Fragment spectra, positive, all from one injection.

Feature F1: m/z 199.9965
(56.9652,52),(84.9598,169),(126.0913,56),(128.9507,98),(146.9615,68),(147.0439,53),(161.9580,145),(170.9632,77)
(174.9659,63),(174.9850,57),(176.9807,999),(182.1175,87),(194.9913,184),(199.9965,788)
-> Likely inorganic or metal-containing ion. (p = 0.80). Retention 113 s.

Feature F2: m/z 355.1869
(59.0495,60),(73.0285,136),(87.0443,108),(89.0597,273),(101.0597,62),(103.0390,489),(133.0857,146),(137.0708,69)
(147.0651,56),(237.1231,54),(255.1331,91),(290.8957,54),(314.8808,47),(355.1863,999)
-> Small ions: 137.0708 C7H9N2O+, 103.0390 C4H7O3+, 101.0597 C5H9O2+, 89.0597 C4H9O2+, 87.0443 C4H7O2+, 73.0285 C3H5O2+, 59.0495 C3H7O+. Tentative formulas, best first: C17H27N2O6+ (score 0.21, explains 89%). Retention 110 s.

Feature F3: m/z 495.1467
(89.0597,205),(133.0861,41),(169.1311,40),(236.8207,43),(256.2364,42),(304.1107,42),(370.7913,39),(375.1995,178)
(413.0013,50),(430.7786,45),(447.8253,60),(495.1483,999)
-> Best ion formula, uncertain: C21H28NaO12+. Retention 111 s.

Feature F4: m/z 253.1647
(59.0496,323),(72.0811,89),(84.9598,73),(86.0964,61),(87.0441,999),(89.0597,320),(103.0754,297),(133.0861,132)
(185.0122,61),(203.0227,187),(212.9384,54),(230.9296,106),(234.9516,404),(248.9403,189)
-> Tentatively 2,5,8,11,14-Pentaoxahexadecan-16-ol, COCCOCCOCCOCCOCCO (C11H24O6, [M+H]+). (p = 0.55). Retention 113 s.
Ranked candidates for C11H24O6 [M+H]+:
2,5,8,11,14-Pentaoxahexadecan-16-ol, COCCOCCOCCOCCOCCO: 0.55
something else: 0.45
Peaks:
103.0754: C5H11O2+
89.0597: C4H9O2+
87.0441: C4H7O2+
59.0496: C3H7O+

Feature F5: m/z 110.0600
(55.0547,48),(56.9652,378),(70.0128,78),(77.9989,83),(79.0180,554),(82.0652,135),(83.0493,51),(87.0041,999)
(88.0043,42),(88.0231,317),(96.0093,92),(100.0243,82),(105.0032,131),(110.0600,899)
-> Composition C6H8NO+; not identified further. May be an in-source fragment. Much of the strong signal is not assigned to this ion. Retention 105 s.

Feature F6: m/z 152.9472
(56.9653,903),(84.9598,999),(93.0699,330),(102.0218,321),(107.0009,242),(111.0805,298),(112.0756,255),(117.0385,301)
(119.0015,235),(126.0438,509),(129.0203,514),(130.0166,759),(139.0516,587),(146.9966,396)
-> Unknown. Retention 112 s.

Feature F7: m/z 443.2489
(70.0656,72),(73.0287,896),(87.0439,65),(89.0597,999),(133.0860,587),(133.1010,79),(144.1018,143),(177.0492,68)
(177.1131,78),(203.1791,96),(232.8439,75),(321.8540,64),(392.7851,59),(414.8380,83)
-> Ion C19H39O11+, likely [M+H]+ of C19H38O11; structure open. (p = 0.74). Retention 111 s.
Ranked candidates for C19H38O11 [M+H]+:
O=COCCOCCOCCOCCOCCOCCOCCOCCOCCO (in silico): 0.17
O=C(O)CCOCCOCCOCCOCCOCCOCCOCCOCCO: 0.05
something else: 0.78
Peaks:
203.1791: C15H23+
177.1131: C8H17O4+
89.0597: C4H9O2+
87.0439: C4H7O2+
73.0287: C3H5O2+

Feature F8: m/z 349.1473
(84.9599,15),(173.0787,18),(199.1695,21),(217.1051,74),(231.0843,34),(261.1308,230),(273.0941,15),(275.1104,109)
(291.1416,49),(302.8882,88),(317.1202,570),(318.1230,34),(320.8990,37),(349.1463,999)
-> Best ion formula, uncertain: C13H26NaO9+. This scan alone may not settle the call. (p = 0.71). Retention 110 s.
Peaks:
349.1463: C13H26NaO9+ precursor
317.1202: C12H22NaO8+ (CH4O lost)
291.1416: C11H24NaO7+ (C2H2O2 lost)
275.1104: C10H20NaO7+ (C3H6O2 lost)
261.1308: C10H22NaO6+ (C3H4O3 lost)
231.0843: C8H16NaO6+
217.1051: C8H18NaO5+

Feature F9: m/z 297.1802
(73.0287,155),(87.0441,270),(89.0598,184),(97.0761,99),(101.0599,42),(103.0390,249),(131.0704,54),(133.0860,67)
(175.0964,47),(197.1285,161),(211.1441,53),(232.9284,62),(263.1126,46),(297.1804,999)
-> Small ions: 131.0704 C6H11O3+, 103.0390 C4H7O3+, 101.0599 C5H9O2+, 97.0761 C5H9N2+, 89.0598 C4H9O2+, 87.0441 C4H7O2+, 73.0287 C3H5O2+. Tentative formulas, best first: C15H25N2O4+ (score 0.42, explains 82%). Retention 104 s.

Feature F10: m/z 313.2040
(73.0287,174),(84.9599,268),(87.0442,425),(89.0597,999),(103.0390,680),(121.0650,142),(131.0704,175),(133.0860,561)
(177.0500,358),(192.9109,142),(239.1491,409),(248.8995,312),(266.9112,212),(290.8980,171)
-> Small ions: 121.0650 C8H9O+, 103.0390 C4H7O3+, 89.0597 C4H9O2+, 87.0442 C4H7O2+, 73.0287 C3H5O2+. Retention 109 s.

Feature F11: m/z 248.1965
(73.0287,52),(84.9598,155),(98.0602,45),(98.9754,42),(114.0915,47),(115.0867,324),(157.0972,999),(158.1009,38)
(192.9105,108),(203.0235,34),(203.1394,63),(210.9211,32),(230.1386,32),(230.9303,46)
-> Best ion formula, uncertain: C11H26N3O3+. Another ion of the same compound would help confirm this. Much of the strong signal is not assigned to this ion. Retention 116 s.

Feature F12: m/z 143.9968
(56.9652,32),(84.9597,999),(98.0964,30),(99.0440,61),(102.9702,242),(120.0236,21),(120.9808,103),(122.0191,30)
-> Likely inorganic or metal-containing ion. This scan alone may not settle the call. (p = 0.78). Retention 108 s.

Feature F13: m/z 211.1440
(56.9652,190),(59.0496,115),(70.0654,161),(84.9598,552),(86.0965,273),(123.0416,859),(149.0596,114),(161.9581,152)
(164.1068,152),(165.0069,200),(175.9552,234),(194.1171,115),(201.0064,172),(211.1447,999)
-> Ion C11H19N2O2+, likely [M+NH4]+ of C11H15NO2; structure open. Much of the strong signal is not assigned to this ion. Retention 116 s.

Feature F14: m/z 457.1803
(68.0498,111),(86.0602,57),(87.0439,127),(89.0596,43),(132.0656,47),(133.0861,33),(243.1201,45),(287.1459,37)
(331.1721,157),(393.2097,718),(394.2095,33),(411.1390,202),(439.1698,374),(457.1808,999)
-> Mass differences fit H2O to 439.1698, C2H6O to 411.1390. Small ions: 132.0656 C5H10NO3+, 89.0596 C4H9O2+, 87.0439 C4H7O2+, 86.0602 C4H8NO+, 68.0498 C4H6N+. Retention 118 s.

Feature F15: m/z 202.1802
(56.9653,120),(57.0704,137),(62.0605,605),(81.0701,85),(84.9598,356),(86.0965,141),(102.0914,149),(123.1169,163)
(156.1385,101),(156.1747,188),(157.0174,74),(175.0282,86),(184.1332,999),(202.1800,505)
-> Ion C11H24NO2+, likely [M+H]+ of C11H23NO2; structure open. (p = 0.83). Retention 108 s.
Ranked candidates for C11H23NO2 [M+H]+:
4-Hydroxy-1-(2-hydroxyethyl)-2,2,6,6-tetramethylpiperidine, CC1(C)CC(O)CC(C)(C)N1CCO: 0.16
N-(2-hydroxyethyl)nonanamide, CCCCCCCCC(=O)NCCO: 0.07
something else: 0.77
Peaks:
202.1800: C11H24NO2+ precursor
156.1747: C10H22N+ (CH2O2 lost)
156.1385: C9H18NO+ (C2H6O lost)
123.1169: C9H15+ (C2H9NO2 lost)
102.0914: C5H12NO+
86.0965: C5H12N+
81.0701: C6H9+
62.0605: C2H8NO+
57.0704: C4H9+

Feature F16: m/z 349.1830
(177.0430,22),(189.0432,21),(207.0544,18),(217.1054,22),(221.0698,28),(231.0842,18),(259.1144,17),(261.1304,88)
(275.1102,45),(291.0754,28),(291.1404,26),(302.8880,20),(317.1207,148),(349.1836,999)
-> Ion C14H30NaO8+, likely [M+Na]+ of C14H30O8; structure open. Retention 107 s.

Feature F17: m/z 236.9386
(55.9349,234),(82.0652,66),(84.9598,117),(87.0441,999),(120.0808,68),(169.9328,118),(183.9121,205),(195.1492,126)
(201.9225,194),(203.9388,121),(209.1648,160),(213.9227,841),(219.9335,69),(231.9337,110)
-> Likely inorganic or metal-containing ion. (p = 0.80). Retention 108 s.

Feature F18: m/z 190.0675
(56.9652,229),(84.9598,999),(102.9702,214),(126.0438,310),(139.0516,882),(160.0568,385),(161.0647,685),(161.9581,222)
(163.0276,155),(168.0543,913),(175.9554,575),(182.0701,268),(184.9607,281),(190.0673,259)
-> Mass differences fit CH2O to 160.0568. Retention 118 s.

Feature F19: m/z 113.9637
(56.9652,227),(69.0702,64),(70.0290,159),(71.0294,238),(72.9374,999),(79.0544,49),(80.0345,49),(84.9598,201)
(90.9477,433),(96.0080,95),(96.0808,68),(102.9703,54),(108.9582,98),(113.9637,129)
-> Reads as iron adduct ion (FeC2H4NO+). (p = 0.97). Retention 114 s.

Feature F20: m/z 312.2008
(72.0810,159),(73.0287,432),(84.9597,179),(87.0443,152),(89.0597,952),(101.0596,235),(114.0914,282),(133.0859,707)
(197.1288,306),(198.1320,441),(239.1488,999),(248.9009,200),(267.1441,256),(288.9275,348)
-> Best ion formula, uncertain: C13H30NO7+. This scan alone may not settle the call. (p = 0.90). Retention 116 s.
Peaks:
267.1441: C11H23O7+ (C2H7N lost)
239.1488: C10H23O6+ (C3H7NO lost)
101.0596: C5H9O2+
89.0597: C4H9O2+
87.0443: C4H7O2+
73.0287: C3H5O2+

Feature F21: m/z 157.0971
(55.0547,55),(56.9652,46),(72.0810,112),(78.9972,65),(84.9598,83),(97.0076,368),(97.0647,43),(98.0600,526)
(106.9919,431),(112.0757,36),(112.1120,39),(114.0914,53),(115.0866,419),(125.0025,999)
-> Ion C7H13N2O2+, likely [M+H]+ of C7H12N2O2; structure open. Much of the strong signal is not assigned to this ion. Retention 117 s.

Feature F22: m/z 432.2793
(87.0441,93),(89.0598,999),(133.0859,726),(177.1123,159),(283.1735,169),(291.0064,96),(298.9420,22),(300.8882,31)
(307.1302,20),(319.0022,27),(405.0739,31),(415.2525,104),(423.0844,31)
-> [M+NH4]+ of C18H38O10, probably Nonaethylene glycol, OCCOCCOCCOCCOCCOCCOCCOCCOCCO. (p = 0.86). Retention 106 s.
Ranked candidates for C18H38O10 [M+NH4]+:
Nonaethylene glycol, OCCOCCOCCOCCOCCOCCOCCOCCOCCO: 0.86
something else: 0.14
Peaks:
415.2525: C18H39O10+ (NH3 lost)
177.1123: C8H17O4+ (piece *CCOCCOCCOCCO)
89.0598: C4H9O2+ (piece *CCOCCO)
87.0441: C4H7O2+

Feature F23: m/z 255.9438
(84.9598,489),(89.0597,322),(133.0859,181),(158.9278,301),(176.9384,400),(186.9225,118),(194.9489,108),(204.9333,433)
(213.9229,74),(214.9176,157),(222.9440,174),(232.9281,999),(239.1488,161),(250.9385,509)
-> Likely inorganic or metal-containing ion. (p = 0.80). Retention 115 s.

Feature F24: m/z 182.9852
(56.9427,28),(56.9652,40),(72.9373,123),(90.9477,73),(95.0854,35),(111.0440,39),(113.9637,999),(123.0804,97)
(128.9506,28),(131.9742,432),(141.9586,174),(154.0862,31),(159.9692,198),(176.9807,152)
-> Likely inorganic or metal-containing ion. (p = 0.80). Retention 105 s.

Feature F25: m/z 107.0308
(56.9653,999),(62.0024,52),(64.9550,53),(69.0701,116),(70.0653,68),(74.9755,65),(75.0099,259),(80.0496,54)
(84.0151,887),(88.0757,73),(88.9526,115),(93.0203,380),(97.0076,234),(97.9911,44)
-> No annotation. Retention 105 s.

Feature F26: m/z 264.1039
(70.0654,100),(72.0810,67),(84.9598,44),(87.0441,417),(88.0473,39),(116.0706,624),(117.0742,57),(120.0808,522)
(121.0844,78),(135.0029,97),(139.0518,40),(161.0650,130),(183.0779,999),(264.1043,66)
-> Small ions: 120.0808 C8H10N+, 87.0441 C4H7O2+, 72.0810 C4H10N+, 70.0654 C4H8N+. Retention 117 s.

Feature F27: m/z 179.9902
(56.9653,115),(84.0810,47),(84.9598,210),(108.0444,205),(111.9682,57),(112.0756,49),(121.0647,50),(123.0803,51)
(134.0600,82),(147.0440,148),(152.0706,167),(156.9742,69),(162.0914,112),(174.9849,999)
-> Not annotated. Retention 109 s.

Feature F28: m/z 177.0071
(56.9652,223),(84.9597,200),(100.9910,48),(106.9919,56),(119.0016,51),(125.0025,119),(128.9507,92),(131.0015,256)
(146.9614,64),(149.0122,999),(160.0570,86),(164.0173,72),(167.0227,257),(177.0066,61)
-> Likely metal adduct ion. (p = 0.85). Retention 110 s.

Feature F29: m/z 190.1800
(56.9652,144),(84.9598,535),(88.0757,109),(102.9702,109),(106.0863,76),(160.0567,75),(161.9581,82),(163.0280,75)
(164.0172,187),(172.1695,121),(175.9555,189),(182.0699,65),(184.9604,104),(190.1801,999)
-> Best ion formula, uncertain: C10H24NO2+. Much of the strong signal is not assigned to this ion. Retention 105 s.

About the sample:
Organism or sample type: Homo sapiens
Mass spectrometer: Q Exactive
Study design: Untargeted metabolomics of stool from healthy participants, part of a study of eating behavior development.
Clinical group: healthy
Extract: ethanol-water (9:1)
Material: stool
Method: C18 RP-UHPLC, Q Exactive, positive mode
Dataset: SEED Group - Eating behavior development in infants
